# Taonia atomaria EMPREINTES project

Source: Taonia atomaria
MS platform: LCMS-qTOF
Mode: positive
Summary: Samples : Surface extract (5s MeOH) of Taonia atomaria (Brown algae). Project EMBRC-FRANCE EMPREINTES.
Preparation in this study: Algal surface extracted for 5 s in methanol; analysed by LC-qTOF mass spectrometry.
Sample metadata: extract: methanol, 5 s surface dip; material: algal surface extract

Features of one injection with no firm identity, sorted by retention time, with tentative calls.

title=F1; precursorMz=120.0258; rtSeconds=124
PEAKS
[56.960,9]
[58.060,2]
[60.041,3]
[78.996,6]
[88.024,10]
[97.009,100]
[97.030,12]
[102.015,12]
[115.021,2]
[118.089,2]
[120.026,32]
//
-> Mass differences fit H2O to 102.015.

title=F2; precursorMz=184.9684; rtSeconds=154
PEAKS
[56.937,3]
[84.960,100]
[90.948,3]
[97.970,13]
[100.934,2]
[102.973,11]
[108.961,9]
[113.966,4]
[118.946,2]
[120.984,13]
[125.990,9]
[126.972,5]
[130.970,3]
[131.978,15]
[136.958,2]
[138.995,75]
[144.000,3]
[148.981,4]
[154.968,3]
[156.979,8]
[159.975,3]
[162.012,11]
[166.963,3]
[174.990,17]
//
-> Reads as inorganic or metal-containing ion. Estimated probability 0.80.

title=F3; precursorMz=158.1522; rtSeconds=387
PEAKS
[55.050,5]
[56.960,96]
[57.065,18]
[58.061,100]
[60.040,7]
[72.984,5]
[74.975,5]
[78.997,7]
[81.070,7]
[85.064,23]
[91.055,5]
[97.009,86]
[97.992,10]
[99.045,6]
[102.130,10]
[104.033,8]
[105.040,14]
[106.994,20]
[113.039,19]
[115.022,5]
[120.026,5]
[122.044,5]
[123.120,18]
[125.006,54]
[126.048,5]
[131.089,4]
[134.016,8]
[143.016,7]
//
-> No annotation.

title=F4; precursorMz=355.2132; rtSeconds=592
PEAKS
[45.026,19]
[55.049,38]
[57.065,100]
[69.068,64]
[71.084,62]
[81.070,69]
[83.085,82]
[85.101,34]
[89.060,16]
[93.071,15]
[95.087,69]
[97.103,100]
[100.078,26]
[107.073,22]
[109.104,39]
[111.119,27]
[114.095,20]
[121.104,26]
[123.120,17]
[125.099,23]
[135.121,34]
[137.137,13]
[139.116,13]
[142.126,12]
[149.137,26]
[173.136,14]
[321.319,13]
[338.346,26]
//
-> Not annotated.

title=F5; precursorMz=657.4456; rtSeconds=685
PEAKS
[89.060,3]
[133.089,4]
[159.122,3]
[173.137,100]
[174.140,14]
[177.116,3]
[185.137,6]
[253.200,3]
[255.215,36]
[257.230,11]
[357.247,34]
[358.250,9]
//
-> Composition C43H61O5+; not identified further. A better scan would help confirm this. Much of the strong signal is not assigned to this ion.

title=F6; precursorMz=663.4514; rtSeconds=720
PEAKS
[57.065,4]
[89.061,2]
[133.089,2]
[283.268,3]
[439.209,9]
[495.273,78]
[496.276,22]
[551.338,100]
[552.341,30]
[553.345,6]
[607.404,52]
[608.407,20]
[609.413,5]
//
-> Composition C42H64O4P+; not identified further. A better scan would help confirm this. Much of the strong signal is not assigned to this ion.

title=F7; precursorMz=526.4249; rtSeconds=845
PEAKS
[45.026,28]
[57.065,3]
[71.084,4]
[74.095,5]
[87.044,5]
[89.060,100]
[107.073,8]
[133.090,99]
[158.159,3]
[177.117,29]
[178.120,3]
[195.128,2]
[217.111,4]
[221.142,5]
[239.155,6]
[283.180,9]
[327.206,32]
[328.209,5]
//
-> Unassigned.
